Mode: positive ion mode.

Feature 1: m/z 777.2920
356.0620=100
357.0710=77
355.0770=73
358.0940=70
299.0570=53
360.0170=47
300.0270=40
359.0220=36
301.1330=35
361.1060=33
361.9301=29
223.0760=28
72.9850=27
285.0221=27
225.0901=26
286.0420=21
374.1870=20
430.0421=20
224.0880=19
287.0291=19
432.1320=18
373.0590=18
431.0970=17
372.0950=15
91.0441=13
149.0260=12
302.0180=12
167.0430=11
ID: Likely siloxane background ion. A better scan would help confirm this. Estimated probability 0.93. tR 20.1 min.

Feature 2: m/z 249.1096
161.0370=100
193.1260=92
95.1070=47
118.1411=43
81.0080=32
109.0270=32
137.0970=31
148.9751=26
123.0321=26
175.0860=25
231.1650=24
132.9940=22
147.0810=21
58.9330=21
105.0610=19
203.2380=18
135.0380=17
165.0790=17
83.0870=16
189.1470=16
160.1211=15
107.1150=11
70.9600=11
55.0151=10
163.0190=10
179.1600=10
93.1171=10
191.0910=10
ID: The ion is C12H18NaO4+. Another ion of the same compound would help confirm this. Much of the strong signal is not assigned to this ion. tR 20.0 min.

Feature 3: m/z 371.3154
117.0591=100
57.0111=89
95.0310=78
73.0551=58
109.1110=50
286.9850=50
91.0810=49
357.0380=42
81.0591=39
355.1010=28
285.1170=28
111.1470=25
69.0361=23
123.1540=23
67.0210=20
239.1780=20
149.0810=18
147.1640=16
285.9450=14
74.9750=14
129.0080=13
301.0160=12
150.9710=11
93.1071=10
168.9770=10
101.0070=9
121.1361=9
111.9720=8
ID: Best ion formula, uncertain: C22H43O4+. Much of the strong signal is not assigned to this ion. tR 20.1 min.

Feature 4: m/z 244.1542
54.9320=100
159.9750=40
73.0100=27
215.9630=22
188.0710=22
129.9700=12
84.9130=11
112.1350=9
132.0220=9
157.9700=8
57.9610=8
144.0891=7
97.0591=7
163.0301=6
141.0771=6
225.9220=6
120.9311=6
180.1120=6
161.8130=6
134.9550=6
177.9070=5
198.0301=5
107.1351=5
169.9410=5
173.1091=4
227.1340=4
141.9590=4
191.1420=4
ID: Best ion formula, uncertain: C12H22NO4+. Much of the strong signal is not assigned to this ion. tR 20.0 min.

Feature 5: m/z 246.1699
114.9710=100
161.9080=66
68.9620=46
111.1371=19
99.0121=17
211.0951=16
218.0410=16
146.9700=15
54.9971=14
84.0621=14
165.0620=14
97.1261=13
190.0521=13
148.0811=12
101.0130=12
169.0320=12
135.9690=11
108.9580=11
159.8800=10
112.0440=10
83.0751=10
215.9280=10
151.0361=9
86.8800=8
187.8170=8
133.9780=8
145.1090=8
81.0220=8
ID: Best ion formula, uncertain: C12H24NO4+. Much of the strong signal is not assigned to this ion. tR 20.0 min.

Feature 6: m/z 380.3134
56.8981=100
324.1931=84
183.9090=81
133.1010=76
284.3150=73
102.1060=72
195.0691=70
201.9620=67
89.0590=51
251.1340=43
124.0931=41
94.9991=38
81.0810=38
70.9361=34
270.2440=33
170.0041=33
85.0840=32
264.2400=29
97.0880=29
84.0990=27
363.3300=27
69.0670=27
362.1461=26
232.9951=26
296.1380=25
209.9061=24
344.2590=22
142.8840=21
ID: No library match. No confident formula. tR 20.0 min.

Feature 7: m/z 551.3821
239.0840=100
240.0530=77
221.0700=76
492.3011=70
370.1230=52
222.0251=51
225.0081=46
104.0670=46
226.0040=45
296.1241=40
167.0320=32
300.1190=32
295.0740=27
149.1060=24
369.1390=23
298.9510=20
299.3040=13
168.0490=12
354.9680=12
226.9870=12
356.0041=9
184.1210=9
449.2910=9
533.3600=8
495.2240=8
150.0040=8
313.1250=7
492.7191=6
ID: Best ion formula, uncertain: C27H56N2O7P+. Another ion of the same compound would help confirm this. tR 20.1 min.

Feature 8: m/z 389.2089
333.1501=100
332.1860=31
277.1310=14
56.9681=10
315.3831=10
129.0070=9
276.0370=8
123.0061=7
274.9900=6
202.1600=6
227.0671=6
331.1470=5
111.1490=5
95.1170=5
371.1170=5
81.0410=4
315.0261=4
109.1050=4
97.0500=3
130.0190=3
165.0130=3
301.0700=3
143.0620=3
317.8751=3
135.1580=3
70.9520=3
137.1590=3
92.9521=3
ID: The ion is C24H30NaO3+. Another ion of the same compound would help confirm this. tR 20.0 min.

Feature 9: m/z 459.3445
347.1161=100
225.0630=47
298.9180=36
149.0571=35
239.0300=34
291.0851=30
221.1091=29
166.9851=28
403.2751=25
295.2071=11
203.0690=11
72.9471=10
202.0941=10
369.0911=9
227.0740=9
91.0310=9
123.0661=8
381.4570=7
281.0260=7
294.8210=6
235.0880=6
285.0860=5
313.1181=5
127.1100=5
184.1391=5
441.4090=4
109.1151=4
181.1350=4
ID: Likely siloxane background ion. A better scan would help confirm this. Estimated probability 0.93. tR 20.0 min.

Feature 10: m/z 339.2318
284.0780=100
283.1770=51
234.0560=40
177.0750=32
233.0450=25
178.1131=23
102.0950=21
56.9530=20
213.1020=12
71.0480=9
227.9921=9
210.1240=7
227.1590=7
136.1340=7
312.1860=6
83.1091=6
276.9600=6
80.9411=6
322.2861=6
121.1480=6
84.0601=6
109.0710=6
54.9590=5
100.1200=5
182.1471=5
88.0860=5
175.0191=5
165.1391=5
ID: The ion is C23H31O2+. A better scan would help confirm this. Much of the strong signal is not assigned to this ion. tR 20.0 min.

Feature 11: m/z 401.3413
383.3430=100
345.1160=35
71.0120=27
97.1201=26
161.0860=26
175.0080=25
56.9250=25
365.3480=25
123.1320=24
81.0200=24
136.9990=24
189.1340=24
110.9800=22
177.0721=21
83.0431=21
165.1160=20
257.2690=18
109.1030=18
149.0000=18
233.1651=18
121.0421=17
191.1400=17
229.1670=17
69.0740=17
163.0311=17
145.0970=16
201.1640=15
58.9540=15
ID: Best ion formula, uncertain: C27H45O2+. Much of the strong signal is not assigned to this ion. tR 20.1 min.

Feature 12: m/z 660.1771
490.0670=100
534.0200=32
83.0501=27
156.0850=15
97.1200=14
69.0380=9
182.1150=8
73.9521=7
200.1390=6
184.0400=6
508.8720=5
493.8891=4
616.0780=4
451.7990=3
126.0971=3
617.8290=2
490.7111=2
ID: Best ion formula, uncertain: C27H34NO18+. Estimated probability 0.67. tR 20.0 min.
Fragment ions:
  m/z 490.0670 C14H20NO18+

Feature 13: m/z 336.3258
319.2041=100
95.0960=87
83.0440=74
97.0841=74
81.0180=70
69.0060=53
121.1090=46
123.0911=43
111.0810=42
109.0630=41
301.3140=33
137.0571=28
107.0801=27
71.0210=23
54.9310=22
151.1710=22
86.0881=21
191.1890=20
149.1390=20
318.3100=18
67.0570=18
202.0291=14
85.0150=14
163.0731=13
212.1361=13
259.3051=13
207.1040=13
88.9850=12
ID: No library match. No confident formula. tR 20.0 min.

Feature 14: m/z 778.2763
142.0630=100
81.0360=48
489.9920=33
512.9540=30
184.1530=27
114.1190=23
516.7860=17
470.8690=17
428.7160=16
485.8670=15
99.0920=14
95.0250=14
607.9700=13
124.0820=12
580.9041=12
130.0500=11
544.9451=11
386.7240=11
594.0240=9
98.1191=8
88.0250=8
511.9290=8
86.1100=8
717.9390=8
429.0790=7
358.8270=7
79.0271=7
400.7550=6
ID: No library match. No confident formula. tR 20.0 min.

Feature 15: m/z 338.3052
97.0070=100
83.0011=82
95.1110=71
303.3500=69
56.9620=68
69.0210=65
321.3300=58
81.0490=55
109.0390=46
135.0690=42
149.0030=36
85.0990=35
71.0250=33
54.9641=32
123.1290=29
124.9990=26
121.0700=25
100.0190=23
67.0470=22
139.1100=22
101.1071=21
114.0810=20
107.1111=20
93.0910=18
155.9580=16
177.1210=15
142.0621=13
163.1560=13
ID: Best ion formula, uncertain: C21H40NO2+. Much of the strong signal is not assigned to this ion. tR 20.0 min.

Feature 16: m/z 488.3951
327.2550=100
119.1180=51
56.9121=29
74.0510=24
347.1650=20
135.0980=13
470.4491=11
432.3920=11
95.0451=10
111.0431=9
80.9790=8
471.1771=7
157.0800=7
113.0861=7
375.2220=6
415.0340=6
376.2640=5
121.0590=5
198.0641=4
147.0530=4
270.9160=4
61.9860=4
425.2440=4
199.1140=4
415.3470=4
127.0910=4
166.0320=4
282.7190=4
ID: Best ion formula, uncertain: C27H54NO6+. tR 20.0 min.

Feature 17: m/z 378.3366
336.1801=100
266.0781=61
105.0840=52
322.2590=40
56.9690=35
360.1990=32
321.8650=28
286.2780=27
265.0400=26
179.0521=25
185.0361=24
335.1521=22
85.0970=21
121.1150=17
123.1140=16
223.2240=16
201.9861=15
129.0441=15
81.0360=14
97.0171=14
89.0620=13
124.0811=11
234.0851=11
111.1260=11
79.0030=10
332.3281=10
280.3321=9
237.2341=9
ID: Best ion formula, uncertain: C24H44NO2+. tR 20.0 min.

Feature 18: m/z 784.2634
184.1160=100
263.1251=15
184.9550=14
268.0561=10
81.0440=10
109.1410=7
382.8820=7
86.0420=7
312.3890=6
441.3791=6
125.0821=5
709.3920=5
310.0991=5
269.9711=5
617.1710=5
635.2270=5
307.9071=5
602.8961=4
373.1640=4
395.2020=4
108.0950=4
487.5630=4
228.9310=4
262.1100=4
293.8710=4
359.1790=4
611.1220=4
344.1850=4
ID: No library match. No confident formula. tR 20.1 min.

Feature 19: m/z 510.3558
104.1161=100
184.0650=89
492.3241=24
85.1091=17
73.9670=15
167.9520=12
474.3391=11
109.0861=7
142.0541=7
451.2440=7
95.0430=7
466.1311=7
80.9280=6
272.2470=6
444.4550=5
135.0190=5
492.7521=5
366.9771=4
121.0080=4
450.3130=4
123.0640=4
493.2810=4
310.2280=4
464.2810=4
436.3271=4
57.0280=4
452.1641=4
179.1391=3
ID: Best ion formula, uncertain: C25H53NO7P+. tR 20.1 min.

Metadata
Source: Homo sapiens
Mass spectrometer: Orbitrap Eclipse
Material: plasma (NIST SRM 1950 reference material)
Method: MS/MS in quadrupole linear ion trap
Title: Maximizing MS/MS Acquisition for Lipidomics Using Capillary Separation and Orbitrap Tribrid Mass Spectrometer
